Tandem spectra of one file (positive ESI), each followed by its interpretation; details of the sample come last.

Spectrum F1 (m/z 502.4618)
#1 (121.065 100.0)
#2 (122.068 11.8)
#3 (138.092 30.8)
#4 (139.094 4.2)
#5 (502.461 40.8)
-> Likely N-[2-(4-hydroxyphenyl)ethyl]pentacosanamide, CCCCCCCCCCCCCCCCCCCCCCCCC(=O)NCCc1ccc(O)cc1 or a close isomer (C33H59NO2, [M+H]+). Class: Phenols. tR 11.1 min.
Peaks:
  502.461 C33H60NO2+ precursor
  138.092 C8H12NO+
  121.065 C8H9O+
Candidates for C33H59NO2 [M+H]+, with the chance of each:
  N-[2-(4-hydroxyphenyl)ethyl]pentacosanamide, CCCCCCCCCCCCCCCCCCCCCCCCC(=O)NCCc1ccc(O)cc1 39%
  none of these 61%

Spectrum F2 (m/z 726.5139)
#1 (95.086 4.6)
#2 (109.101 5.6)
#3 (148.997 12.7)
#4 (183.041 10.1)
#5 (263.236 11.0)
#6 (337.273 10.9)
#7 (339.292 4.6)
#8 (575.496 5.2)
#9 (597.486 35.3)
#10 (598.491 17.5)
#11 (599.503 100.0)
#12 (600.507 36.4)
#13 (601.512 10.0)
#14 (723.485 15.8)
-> Tentative composition C41H74O8P+. What was isolated is the M+1 isotope of that ion. tR 10.9 min.

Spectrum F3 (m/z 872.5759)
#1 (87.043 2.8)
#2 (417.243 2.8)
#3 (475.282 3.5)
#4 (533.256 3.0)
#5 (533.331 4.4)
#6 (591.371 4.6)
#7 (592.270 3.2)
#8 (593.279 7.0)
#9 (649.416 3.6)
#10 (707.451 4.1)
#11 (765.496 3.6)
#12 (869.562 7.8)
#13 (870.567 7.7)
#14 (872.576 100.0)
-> Unassigned. tR 11.0 min.

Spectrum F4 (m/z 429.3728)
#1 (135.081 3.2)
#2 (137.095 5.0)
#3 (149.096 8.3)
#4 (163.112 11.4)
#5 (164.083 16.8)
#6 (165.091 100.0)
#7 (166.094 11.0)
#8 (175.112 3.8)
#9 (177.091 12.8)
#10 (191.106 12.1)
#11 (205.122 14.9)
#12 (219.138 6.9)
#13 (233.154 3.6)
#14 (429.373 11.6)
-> C29H49O2+; most likely C29H48O2 as [M+H]+. No structure assigned. Class: Prenol lipids. tR 11.2 min.
Peaks:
  429.373 C29H49O2+ precursor
  219.138 C14H19O2+
  205.122 C13H17O2+
  191.106 C12H15O2+
  177.091 C11H13O2+
  165.091 C10H13O2+
  164.083 C10H12O2+•
  163.112 C11H15O+
  149.096 C10H13O+
  137.095 C9H13O+
Candidates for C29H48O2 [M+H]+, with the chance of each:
  C=C(C)CCCC(C)CCCC(C)CCCC1(C)CCc2c(C)c(O)c(C)c(C)c2O1 30%
  C=C(C)C(CCC(C)CCCC(C)C)CCC1(C)CCc2c(C)c(O)c(C)c(C)c2O1 3%
  none of these 67%

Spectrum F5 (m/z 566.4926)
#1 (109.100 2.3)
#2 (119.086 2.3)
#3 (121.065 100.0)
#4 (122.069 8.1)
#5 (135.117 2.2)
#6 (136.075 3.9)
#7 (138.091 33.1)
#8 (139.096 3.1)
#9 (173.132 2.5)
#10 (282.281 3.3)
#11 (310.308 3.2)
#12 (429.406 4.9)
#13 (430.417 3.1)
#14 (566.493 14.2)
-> C38H64NO2+; most likely C38H63NO2 as [M+H]+. No structure assigned. Class: Phenols. tR 11.0 min.
Peaks:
  566.493 C38H64NO2+ precursor
  138.091 C8H12NO+
  121.065 C8H9O+

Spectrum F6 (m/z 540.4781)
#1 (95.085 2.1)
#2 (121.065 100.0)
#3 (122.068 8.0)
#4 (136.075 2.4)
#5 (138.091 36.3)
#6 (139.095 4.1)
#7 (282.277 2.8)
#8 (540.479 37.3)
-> A weak lead: FA 28:2 amide of tyramine, C36H61NO2, [M+H]+. tR 10.9 min.
Peaks:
  540.479 C36H62NO2+ precursor
  138.091 C8H12NO+
  121.065 C8H9O+

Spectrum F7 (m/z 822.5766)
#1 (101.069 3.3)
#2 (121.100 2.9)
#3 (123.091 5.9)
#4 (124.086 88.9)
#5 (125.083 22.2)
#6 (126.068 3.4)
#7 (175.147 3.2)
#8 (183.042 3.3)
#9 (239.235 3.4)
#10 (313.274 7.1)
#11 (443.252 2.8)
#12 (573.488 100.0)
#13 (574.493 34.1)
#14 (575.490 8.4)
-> Low-mass fragments fit 124.086 C6H10N3+, 123.091 C7H11N2+. tR 11.0 min.

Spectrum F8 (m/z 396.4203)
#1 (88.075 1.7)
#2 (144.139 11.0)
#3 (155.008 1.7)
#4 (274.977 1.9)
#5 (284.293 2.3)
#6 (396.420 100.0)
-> C26H54NO+; most likely C26H53NO as [M+H]+. No structure assigned. Class: Fatty Acyls. tR 10.9 min.
Peaks:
  396.420 C26H54NO+ precursor
  144.139 C8H18NO+
  88.075 C4H10NO+
Candidates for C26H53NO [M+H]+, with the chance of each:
  N-octadecyloctanamide, CCCCCCCCCCCCCCCCCCNC(=O)CCCCCCC 47%
  N-octyloctadecanamide, CCCCCCCCCCCCCCCCCC(=O)NCCCCCCCC 19%
  16-methyl-N-octylheptadecanamide, CCCCCCCCNC(=O)CCCCCCCCCCCCCCC(C)C 8%
  none of these 26%

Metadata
Source given for the study: food metagenome
Mass spectrometer: maXis
Preparation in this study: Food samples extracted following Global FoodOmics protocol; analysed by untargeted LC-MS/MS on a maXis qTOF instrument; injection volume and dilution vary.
Material: ground cherry
Method: dilution 1x
Data set: GFOP - subsets - Qemistree
MassIVE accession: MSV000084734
